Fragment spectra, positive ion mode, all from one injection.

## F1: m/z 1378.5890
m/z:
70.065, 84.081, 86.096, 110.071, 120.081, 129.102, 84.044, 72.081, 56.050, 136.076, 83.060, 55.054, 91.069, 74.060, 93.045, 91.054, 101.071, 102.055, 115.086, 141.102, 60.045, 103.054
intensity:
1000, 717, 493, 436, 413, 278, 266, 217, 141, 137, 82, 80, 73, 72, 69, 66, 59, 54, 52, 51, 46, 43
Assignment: Small ions: 141.102 C7H13N2O+, 136.076 C8H10NO+, 129.102 C6H13N2O+, 120.081 C8H10N+, 115.086 C5H11N2O+, 110.071 C5H8N3+, 102.055 C4H8NO2+, 101.071 C4H9N2O+, 93.045 C5H5N2+, 91.054 C7H7+, 86.096 C5H12N+, 84.081 C5H10N+, 84.044 C4H6NO+, 83.060 C4H7N2+, 74.060 C3H8NO+, 72.081 C4H10N+, 70.065 C4H8N+, 56.050 C3H6N+, 55.054 C4H7+. Often a marker: 120.081 (phenylalanine immonium), 110.071 (histidine immonium), 86.096 (leucine or isoleucine immonium); isomers are possible. Observed at 5.3 min.

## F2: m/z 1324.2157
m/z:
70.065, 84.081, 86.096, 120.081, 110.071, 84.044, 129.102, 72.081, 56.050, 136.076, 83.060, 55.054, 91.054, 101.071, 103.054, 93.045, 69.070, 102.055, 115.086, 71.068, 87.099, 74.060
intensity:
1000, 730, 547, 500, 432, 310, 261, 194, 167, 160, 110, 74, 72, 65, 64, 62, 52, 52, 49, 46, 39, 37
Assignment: Small ions: 136.076 C8H10NO+, 129.102 C6H13N2O+, 120.081 C8H10N+, 110.071 C5H8N3+, 103.054 C8H7+, 102.055 C4H8NO2+, 101.071 C4H9N2O+, 93.045 C5H5N2+, 91.054 C7H7+, 86.096 C5H12N+, 84.081 C5H10N+, 84.044 C4H6NO+, 83.060 C4H7N2+, 72.081 C4H10N+, 70.065 C4H8N+, 69.070 C5H9+, 56.050 C3H6N+, 55.054 C4H7+. Often a marker: 136.076 (tyrosine immonium), 120.081 (phenylalanine immonium), 110.071 (histidine immonium); isomers are possible. Observed at 5.3 min.

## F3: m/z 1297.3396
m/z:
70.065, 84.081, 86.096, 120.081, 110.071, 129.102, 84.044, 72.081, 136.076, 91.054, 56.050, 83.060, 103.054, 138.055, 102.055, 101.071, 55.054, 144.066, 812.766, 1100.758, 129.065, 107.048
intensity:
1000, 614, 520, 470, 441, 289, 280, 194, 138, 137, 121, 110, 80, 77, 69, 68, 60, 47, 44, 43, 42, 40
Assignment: Small ions: 138.055 C7H8NO2+, 136.076 C8H10NO+, 129.102 C6H13N2O+, 120.081 C8H10N+, 110.071 C5H8N3+, 103.054 C8H7+, 102.055 C4H8NO2+, 101.071 C4H9N2O+, 91.054 C7H7+, 86.096 C5H12N+, 84.081 C5H10N+, 84.044 C4H6NO+, 83.060 C4H7N2+, 72.081 C4H10N+, 70.065 C4H8N+, 56.050 C3H6N+, 55.054 C4H7+. Often a marker: 120.081 (phenylalanine immonium), 110.071 (histidine immonium), 86.096 (leucine or isoleucine immonium); isomers are possible. Observed at 5.3 min.

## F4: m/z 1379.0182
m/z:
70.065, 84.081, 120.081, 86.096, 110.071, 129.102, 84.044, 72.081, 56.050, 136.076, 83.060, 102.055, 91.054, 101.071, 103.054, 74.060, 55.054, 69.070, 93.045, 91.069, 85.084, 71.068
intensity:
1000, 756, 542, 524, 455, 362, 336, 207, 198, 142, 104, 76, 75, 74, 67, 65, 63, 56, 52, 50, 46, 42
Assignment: Small ions: 136.076 C8H10NO+, 129.102 C6H13N2O+, 120.081 C8H10N+, 110.071 C5H8N3+, 103.054 C8H7+, 102.055 C4H8NO2+, 101.071 C4H9N2O+, 93.045 C5H5N2+, 91.054 C7H7+, 86.096 C5H12N+, 84.081 C5H10N+, 84.044 C4H6NO+, 83.060 C4H7N2+, 74.060 C3H8NO+, 72.081 C4H10N+, 70.065 C4H8N+, 69.070 C5H9+, 56.050 C3H6N+, 55.054 C4H7+. Often a marker: 120.081 (phenylalanine immonium), 110.071 (histidine immonium), 86.096 (leucine or isoleucine immonium); isomers are possible. Observed at 5.3 min.

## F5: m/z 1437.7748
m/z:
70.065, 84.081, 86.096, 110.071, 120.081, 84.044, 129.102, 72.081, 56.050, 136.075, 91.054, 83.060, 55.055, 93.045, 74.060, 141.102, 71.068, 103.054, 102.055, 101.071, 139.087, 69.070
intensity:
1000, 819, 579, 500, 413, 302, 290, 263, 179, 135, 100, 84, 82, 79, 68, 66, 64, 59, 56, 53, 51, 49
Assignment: Small ions: 141.102 C7H13N2O+, 139.087 C7H11N2O+, 136.075 C8H10NO+, 129.102 C6H13N2O+, 120.081 C8H10N+, 110.071 C5H8N3+, 103.054 C8H7+, 102.055 C4H8NO2+, 101.071 C4H9N2O+, 93.045 C5H5N2+, 91.054 C7H7+, 86.096 C5H12N+, 84.081 C5H10N+, 84.044 C4H6NO+, 83.060 C4H7N2+, 74.060 C3H8NO+, 72.081 C4H10N+, 70.065 C4H8N+, 56.050 C3H6N+, 55.055 C4H7+. Often a marker: 120.081 (phenylalanine immonium), 110.071 (histidine immonium), 86.096 (leucine or isoleucine immonium); isomers are possible. Observed at 5.3 min.

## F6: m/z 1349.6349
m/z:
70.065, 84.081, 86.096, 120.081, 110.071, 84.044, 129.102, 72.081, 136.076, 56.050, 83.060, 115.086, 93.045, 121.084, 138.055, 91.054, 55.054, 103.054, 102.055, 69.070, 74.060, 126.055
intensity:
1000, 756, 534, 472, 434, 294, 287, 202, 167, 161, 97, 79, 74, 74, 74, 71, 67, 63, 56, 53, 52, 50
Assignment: Small ions: 138.055 C7H8NO2+, 136.076 C8H10NO+, 129.102 C6H13N2O+, 120.081 C8H10N+, 115.086 C5H11N2O+, 110.071 C5H8N3+, 103.054 C8H7+, 102.055 C4H8NO2+, 93.045 C5H5N2+, 91.054 C7H7+, 86.096 C5H12N+, 84.081 C5H10N+, 84.044 C4H6NO+, 83.060 C4H7N2+, 74.060 C3H8NO+, 72.081 C4H10N+, 70.065 C4H8N+, 69.070 C5H9+, 56.050 C3H6N+, 55.054 C4H7+. Often a marker: 136.076 (tyrosine immonium), 120.081 (phenylalanine immonium), 110.071 (histidine immonium); isomers are possible. Observed at 5.3 min.

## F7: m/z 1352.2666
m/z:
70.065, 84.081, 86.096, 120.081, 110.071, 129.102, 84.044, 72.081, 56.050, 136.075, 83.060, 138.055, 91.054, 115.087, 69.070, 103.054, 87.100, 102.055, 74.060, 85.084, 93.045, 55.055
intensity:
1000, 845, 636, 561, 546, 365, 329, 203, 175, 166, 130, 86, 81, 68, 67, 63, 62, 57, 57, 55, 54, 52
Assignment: Small ions: 138.055 C7H8NO2+, 136.075 C8H10NO+, 129.102 C6H13N2O+, 120.081 C8H10N+, 115.087 C5H11N2O+, 110.071 C5H8N3+, 103.054 C8H7+, 102.055 C4H8NO2+, 93.045 C5H5N2+, 91.054 C7H7+, 86.096 C5H12N+, 84.081 C5H10N+, 84.044 C4H6NO+, 83.060 C4H7N2+, 74.060 C3H8NO+, 72.081 C4H10N+, 70.065 C4H8N+, 69.070 C5H9+, 56.050 C3H6N+, 55.055 C4H7+. Often a marker: 136.075 (tyrosine immonium), 120.081 (phenylalanine immonium), 110.071 (histidine immonium); isomers are possible. Observed at 5.3 min.

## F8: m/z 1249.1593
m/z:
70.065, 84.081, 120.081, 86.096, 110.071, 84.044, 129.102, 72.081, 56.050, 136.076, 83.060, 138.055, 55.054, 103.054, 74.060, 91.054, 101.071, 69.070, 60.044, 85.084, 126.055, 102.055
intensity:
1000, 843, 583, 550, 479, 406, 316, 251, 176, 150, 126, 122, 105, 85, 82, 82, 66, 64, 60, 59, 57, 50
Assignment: Small ions: 138.055 C7H8NO2+, 136.076 C8H10NO+, 129.102 C6H13N2O+, 126.055 C6H8NO2+, 120.081 C8H10N+, 110.071 C5H8N3+, 103.054 C8H7+, 102.055 C4H8NO2+, 101.071 C4H9N2O+, 91.054 C7H7+, 86.096 C5H12N+, 84.081 C5H10N+, 84.044 C4H6NO+, 83.060 C4H7N2+, 74.060 C3H8NO+, 72.081 C4H10N+, 70.065 C4H8N+, 69.070 C5H9+, 60.044 C2H6NO+, 56.050 C3H6N+, 55.054 C4H7+. Often a marker: 136.076 (tyrosine immonium), 120.081 (phenylalanine immonium), 110.071 (histidine immonium); isomers are possible. Observed at 5.4 min.

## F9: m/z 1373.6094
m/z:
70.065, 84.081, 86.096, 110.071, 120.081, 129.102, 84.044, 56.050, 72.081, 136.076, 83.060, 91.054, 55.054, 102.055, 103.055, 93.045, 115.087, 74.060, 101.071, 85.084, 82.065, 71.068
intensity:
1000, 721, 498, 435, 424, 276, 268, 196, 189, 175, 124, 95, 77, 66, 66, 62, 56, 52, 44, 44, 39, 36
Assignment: Small ions: 136.076 C8H10NO+, 129.102 C6H13N2O+, 120.081 C8H10N+, 110.071 C5H8N3+, 103.055 C8H7+, 102.055 C4H8NO2+, 93.045 C5H5N2+, 91.054 C7H7+, 86.096 C5H12N+, 84.081 C5H10N+, 84.044 C4H6NO+, 83.060 C4H7N2+, 74.060 C3H8NO+, 72.081 C4H10N+, 70.065 C4H8N+, 56.050 C3H6N+, 55.054 C4H7+. Often a marker: 136.076 (tyrosine immonium), 120.081 (phenylalanine immonium), 110.071 (histidine immonium); isomers are possible. Observed at 5.4 min.

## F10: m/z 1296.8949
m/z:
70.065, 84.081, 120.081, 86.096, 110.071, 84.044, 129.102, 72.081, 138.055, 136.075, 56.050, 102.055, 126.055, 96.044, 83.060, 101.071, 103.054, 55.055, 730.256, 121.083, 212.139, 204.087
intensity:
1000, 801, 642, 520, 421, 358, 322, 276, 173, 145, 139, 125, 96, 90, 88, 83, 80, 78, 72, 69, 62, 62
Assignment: Small ions: 138.055 C7H8NO2+, 136.075 C8H10NO+, 129.102 C6H13N2O+, 126.055 C6H8NO2+, 120.081 C8H10N+, 110.071 C5H8N3+, 103.054 C8H7+, 102.055 C4H8NO2+, 101.071 C4H9N2O+, 96.044 C5H6NO+, 86.096 C5H12N+, 84.081 C5H10N+, 84.044 C4H6NO+, 83.060 C4H7N2+, 72.081 C4H10N+, 70.065 C4H8N+, 56.050 C3H6N+, 55.055 C4H7+. Often a marker: 120.081 (phenylalanine immonium), 110.071 (histidine immonium), 86.096 (leucine or isoleucine immonium); isomers are possible. Observed at 5.4 min.

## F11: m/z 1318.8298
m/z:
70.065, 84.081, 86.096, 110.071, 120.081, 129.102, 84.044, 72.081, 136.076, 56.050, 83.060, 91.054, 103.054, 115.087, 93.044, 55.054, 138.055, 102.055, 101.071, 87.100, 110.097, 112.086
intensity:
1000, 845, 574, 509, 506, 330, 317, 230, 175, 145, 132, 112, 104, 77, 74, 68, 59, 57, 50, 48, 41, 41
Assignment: Small ions: 138.055 C7H8NO2+, 136.076 C8H10NO+, 129.102 C6H13N2O+, 120.081 C8H10N+, 115.087 C5H11N2O+, 110.071 C5H8N3+, 103.054 C8H7+, 102.055 C4H8NO2+, 101.071 C4H9N2O+, 93.044 C5H5N2+, 91.054 C7H7+, 86.096 C5H12N+, 84.081 C5H10N+, 84.044 C4H6NO+, 83.060 C4H7N2+, 72.081 C4H10N+, 70.065 C4H8N+, 56.050 C3H6N+, 55.054 C4H7+. Often a marker: 136.076 (tyrosine immonium), 120.081 (phenylalanine immonium), 110.071 (histidine immonium); isomers are possible. Observed at 5.4 min.

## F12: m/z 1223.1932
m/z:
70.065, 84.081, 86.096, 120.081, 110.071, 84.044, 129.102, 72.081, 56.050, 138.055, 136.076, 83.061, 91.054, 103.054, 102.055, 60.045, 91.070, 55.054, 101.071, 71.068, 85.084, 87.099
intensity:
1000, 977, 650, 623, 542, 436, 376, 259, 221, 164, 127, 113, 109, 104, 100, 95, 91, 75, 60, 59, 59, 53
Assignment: Small ions: 138.055 C7H8NO2+, 136.076 C8H10NO+, 129.102 C6H13N2O+, 120.081 C8H10N+, 110.071 C5H8N3+, 103.054 C8H7+, 102.055 C4H8NO2+, 101.071 C4H9N2O+, 91.054 C7H7+, 86.096 C5H12N+, 84.081 C5H10N+, 84.044 C4H6NO+, 83.061 C4H7N2+, 72.081 C4H10N+, 70.065 C4H8N+, 60.045 C2H6NO+, 56.050 C3H6N+, 55.054 C4H7+. Often a marker: 120.081 (phenylalanine immonium), 110.071 (histidine immonium), 86.096 (leucine or isoleucine immonium); isomers are possible. Observed at 5.4 min.

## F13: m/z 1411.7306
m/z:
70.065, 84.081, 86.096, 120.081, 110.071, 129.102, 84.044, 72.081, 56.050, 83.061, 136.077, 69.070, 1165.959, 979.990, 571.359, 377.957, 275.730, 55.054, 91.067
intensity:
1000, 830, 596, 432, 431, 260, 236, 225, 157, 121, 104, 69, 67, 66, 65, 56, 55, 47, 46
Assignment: Small ions: 129.102 C6H13N2O+, 120.081 C8H10N+, 110.071 C5H8N3+, 86.096 C5H12N+, 84.081 C5H10N+, 84.044 C4H6NO+, 83.061 C4H7N2+, 72.081 C4H10N+, 70.065 C4H8N+, 69.070 C5H9+, 56.050 C3H6N+. Often a marker: 120.081 (phenylalanine immonium), 110.071 (histidine immonium), 86.096 (leucine or isoleucine immonium); isomers are possible. Observed at 5.4 min.

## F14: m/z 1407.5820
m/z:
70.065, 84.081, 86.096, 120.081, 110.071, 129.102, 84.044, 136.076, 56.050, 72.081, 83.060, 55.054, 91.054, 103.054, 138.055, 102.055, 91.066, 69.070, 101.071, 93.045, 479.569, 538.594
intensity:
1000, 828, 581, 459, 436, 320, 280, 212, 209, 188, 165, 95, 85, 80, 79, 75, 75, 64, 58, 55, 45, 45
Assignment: Small ions: 138.055 C7H8NO2+, 136.076 C8H10NO+, 129.102 C6H13N2O+, 120.081 C8H10N+, 110.071 C5H8N3+, 103.054 C8H7+, 102.055 C4H8NO2+, 101.071 C4H9N2O+, 93.045 C5H5N2+, 91.054 C7H7+, 86.096 C5H12N+, 84.081 C5H10N+, 84.044 C4H6NO+, 83.060 C4H7N2+, 72.081 C4H10N+, 70.065 C4H8N+, 69.070 C5H9+, 56.050 C3H6N+, 55.054 C4H7+. Often a marker: 136.076 (tyrosine immonium), 120.081 (phenylalanine immonium), 110.071 (histidine immonium); isomers are possible. Observed at 5.4 min.

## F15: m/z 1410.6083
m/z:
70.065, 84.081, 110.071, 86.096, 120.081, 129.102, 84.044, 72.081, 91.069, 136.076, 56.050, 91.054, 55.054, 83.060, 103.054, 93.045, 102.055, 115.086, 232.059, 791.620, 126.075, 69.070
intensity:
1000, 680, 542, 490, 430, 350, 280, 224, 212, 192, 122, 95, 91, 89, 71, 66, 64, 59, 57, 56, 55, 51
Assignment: Small ions: 136.076 C8H10NO+, 129.102 C6H13N2O+, 120.081 C8H10N+, 115.086 C5H11N2O+, 110.071 C5H8N3+, 103.054 C8H7+, 102.055 C4H8NO2+, 93.045 C5H5N2+, 91.054 C7H7+, 86.096 C5H12N+, 84.081 C5H10N+, 84.044 C4H6NO+, 83.060 C4H7N2+, 72.081 C4H10N+, 70.065 C4H8N+, 69.070 C5H9+, 56.050 C3H6N+, 55.054 C4H7+. Often a marker: 136.076 (tyrosine immonium), 120.081 (phenylalanine immonium), 110.071 (histidine immonium); isomers are possible. Observed at 5.4 min.

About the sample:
Organism or sample type: Mus musculus
Mass spectrometer: Q Exactive
Run details: extract: 70% methanol; genotype: Baat knockout; material: blood serum
Title: BAAT knockout mouse metabolome
